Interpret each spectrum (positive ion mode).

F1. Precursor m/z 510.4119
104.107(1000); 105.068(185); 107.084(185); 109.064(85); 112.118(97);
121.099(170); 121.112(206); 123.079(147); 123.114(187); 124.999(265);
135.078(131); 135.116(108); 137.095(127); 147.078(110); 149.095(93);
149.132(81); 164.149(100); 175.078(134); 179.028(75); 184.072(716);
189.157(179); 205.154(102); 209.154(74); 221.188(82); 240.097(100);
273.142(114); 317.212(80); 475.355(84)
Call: Small ions: 149.095 C10H13O+, 137.095 C9H13O+, 135.116 C10H15+, 109.064 C7H9O+, 104.107 C5H14NO+. tR 9.8 min. Collision energy 38.

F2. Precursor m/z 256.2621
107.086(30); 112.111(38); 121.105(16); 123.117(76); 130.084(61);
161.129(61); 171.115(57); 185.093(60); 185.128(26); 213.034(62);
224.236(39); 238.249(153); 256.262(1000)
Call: Ion formula C16H34NO+; adduct and structure open. This scan alone may not settle the call. tR 9.8 min. Collision energy 18.

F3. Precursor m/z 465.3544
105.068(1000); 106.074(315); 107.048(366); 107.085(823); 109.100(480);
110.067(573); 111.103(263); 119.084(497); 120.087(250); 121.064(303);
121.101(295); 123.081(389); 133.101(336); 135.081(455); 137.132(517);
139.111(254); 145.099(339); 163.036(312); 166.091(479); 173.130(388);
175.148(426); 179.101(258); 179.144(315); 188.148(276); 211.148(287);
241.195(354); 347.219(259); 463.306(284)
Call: Best ion formula, uncertain: C28H49O5+. Another ion of the same compound would help confirm this. tR 9.6 min. Collision energy 35.

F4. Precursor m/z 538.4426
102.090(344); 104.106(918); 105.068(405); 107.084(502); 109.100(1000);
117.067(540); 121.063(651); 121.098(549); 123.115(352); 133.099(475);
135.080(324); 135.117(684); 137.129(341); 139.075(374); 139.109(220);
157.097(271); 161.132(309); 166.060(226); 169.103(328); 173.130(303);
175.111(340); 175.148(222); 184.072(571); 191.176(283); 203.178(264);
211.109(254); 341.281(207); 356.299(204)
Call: Small ions: 109.100 C8H13+, 104.106 C5H14NO+. tR 9.8 min. Collision energy 41.

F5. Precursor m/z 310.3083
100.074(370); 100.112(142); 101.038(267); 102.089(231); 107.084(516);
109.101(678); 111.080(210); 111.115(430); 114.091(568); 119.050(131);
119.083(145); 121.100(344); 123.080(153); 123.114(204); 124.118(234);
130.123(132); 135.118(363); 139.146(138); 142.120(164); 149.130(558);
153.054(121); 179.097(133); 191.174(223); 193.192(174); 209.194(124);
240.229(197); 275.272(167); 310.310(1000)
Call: Best ion formula, uncertain: C20H40NO+. This scan alone may not settle the call. tR 9.7 min. Collision energy 22.

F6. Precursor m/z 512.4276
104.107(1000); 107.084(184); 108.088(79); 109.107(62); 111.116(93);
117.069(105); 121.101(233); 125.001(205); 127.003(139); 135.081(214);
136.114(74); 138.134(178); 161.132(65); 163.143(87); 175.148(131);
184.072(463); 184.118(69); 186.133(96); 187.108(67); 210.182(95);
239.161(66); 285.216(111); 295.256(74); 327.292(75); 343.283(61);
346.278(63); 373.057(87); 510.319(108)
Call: Small ions: 117.069 C9H9+, 111.116 C8H15+, 104.107 C5H14NO+. tR 9.7 min. Collision energy 39.

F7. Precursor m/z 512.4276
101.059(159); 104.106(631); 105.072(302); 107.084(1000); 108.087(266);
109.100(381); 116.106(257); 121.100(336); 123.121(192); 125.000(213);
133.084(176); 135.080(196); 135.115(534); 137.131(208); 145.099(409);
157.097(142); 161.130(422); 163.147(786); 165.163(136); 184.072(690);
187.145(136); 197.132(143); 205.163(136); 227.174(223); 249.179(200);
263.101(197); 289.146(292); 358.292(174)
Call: Small ions: 165.163 C12H21+, 163.147 C12H19+, 135.115 C10H15+, 135.080 C9H11O+, 116.106 C6H14NO+, 109.100 C8H13+, 107.084 C8H11+, 104.106 C5H14NO+, 101.059 C5H9O2+. tR 9.8 min. Collision energy 39.

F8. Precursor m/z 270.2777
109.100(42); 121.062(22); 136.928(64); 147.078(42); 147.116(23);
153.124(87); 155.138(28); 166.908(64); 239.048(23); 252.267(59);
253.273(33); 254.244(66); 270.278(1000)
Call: Best ion formula, uncertain: C17H36NO+. tR 9.8 min. Collision energy 19.

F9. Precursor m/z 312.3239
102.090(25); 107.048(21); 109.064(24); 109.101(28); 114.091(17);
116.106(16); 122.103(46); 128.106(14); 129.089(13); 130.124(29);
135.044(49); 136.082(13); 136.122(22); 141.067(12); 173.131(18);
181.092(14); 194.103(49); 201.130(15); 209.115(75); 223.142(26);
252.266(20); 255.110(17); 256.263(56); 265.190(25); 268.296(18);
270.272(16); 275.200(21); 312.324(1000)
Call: Ion formula C20H42NO+; adduct and structure open. This scan alone may not settle the call. tR 9.8 min. Collision energy 23.

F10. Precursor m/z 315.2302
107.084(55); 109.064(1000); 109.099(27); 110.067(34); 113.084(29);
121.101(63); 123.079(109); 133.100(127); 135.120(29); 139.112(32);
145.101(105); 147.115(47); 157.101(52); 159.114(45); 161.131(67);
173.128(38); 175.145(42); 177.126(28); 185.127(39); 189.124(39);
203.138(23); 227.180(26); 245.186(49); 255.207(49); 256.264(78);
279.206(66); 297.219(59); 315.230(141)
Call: [M+H]+ of C21H30O2; best candidate, uncertain: progesterone, CC(=O)C1CCC2C3CCC4=CC(=O)CCC4(C)C3CCC12C. Class: Steroids and steroid derivatives. tR 9.7 min. Collision energy 23.
Peak formulas, by exact mass: 315.230 C21H31O2+ (precursor) | 297.219 C21H29O+ loss of H2O | 161.131 C12H17+ | 157.101 C12H13+ | 147.115 C11H15+ | 145.101 C11H13+ | 133.100 C10H13+ | 123.079 C8H11O+ | 121.101 C9H13+ | 109.064 C7H9O+ | 107.084 C8H11+
Candidates for C21H30O2 [M+H]+, with the chance of each: progesterone, CC(=O)C1CCC2C3CCC4=CC(=O)CCC4(C)C3CCC12C 0.57 | C=C1CCC(O)CC1=CC=C1CCCC2(C)C(C(C)=O)CCC12 0.08 | CC(=O)C1CCC2C1CCC1(C)C2CCC2=CC(=O)CCC21C 0.07 | CC(C)C12CCC3C(CCC4=CC(=O)CCC43C)C1CCC2=O 0.04 | other 0.24

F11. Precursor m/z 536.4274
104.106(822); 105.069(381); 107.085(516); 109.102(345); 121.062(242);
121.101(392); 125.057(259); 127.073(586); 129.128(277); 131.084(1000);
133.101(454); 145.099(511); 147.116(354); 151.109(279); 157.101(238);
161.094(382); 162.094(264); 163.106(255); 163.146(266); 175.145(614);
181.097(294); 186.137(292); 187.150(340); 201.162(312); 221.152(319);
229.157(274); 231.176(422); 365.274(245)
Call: Small ions: 163.106 C6H15N2O3+, 147.116 C11H15+, 131.084 C10H11+, 121.101 C9H13+, 105.069 C8H9+, 104.106 C5H14NO+. tR 9.8 min. Collision energy 40.

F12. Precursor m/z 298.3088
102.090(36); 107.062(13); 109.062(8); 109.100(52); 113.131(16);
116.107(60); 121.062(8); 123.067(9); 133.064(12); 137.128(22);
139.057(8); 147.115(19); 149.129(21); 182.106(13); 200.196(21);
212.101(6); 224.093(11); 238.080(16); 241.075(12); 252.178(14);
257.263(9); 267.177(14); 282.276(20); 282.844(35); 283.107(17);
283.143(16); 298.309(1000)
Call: Best ion formula, uncertain: C19H40NO+. tR 9.7 min. Collision energy 21.4.

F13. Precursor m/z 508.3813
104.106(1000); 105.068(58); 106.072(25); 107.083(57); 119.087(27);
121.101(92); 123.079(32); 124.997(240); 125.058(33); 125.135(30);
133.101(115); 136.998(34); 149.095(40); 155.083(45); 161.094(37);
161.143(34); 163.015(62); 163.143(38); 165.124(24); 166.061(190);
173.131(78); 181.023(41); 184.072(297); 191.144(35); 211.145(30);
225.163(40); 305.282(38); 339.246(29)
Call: Ranked ion formulas (unconfirmed): C26H54NO8+ (41% of fragment height). Small ions: 173.131 C13H17+, 104.106 C5H14NO+. tR 9.7 min. Collision energy 38.

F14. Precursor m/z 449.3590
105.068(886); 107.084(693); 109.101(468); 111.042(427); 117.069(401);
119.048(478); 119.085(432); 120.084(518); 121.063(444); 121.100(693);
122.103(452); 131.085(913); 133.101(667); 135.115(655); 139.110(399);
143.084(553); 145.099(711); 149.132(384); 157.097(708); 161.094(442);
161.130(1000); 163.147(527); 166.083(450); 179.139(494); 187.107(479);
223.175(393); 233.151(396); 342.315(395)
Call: Small ions: 163.147 C12H19+, 143.084 C11H11+, 135.115 C10H15+, 121.100 C9H13+, 119.085 C9H11+, 119.048 C8H7O+, 117.069 C9H9+, 109.101 C8H13+. tR 9.7 min. Collision energy 33.

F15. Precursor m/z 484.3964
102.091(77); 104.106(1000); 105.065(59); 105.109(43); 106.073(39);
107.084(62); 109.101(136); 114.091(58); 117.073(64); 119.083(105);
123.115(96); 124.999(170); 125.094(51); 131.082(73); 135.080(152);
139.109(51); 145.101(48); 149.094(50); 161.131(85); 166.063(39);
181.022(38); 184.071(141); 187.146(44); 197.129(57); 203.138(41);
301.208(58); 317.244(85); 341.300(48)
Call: Ranked ion formulas (unconfirmed): C28H54NO5+ (30% of fragment height). Small ions: 161.131 C12H17+, 109.101 C8H13+, 107.084 C8H11+, 105.065 C3H9N2O2+, 104.106 C5H14NO+. tR 9.7 min. Collision energy 36.

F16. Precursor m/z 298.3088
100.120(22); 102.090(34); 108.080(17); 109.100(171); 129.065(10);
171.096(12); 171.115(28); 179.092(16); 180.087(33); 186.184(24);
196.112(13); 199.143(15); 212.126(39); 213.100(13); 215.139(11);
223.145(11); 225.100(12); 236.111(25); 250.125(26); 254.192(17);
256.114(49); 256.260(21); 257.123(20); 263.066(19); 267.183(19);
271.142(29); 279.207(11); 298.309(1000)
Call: Best ion formula, uncertain: C19H40NO+. tR 9.9 min. Collision energy 21.4.

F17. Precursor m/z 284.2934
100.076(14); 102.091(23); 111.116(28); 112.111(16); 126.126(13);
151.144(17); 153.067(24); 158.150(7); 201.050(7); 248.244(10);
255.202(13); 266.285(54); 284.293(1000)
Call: Ion formula C18H38NO+; adduct and structure open. tR 9.8 min. Collision energy 20.

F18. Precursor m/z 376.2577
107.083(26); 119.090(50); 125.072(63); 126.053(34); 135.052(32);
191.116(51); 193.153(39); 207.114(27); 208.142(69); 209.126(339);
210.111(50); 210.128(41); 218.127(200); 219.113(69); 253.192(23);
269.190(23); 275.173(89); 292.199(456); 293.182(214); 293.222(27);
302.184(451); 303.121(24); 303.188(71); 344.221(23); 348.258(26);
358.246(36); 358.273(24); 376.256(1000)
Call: [M+H]+ of C21H33N3O3; best candidate, uncertain: CC(C)(C)C(=O)Nc1cc(NC(=O)C(C)(C)C)cc(NC(=O)C(C)(C)C)c1. Class: Benzene and substituted derivatives. tR 9.7 min. Collision energy 28.
Peak formulas, by exact mass: 376.256 C21H34N3O3+ (precursor) | 358.246 C21H32N3O2+ loss of H2O | 302.184 C17H24N3O2+ loss of C4H10O | 292.199 C16H26N3O2+ loss of C5H8O | 275.173 C16H23N2O2+ | 253.192 C19H25+ | 218.127 C12H16N3O+ | 210.111 C11H16NO3+ | 208.142 C11H18N3O+ | 193.153 C8H21N2O3+ | 191.116 C11H15N2O+
Candidates for C21H33N3O3 [M+H]+, with the chance of each: CC(C)(C)C(=O)Nc1cc(NC(=O)C(C)(C)C)cc(NC(=O)C(C)(C)C)c1 0.51 | other 0.49

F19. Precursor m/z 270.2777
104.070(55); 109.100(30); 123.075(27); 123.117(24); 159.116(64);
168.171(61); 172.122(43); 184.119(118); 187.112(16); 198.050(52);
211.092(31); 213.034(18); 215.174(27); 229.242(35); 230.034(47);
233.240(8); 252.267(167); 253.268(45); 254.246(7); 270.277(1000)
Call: Best ion formula, uncertain: C17H36NO+. Possibly formed in the source. tR 9.7 min. Collision energy 19.

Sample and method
Organism: Homo sapiens
Acquired on: Agilent 6550 QTOF
Material: follicular fluid
Method: RPLC positive mode
This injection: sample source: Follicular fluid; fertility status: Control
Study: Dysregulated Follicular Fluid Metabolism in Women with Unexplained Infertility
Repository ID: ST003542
